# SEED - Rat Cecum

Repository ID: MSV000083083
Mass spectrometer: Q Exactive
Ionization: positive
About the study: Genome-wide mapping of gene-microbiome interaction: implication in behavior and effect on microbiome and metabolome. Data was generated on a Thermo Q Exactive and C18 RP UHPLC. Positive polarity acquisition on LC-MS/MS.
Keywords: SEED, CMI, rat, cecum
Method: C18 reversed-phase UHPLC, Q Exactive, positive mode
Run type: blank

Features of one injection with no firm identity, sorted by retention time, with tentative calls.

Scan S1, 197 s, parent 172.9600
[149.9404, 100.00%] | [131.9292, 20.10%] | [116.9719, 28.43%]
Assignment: Likely inorganic or metal-containing ion. (p = 0.80)

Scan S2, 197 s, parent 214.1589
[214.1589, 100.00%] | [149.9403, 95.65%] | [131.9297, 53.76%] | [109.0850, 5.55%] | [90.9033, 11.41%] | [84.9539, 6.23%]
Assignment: Likely inorganic or metal-containing ion. (p = 0.80)

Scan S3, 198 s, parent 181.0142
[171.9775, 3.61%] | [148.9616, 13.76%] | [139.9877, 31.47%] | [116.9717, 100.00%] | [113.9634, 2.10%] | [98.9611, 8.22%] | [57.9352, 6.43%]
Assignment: Likely inorganic or metal-containing ion. (p = 0.80)
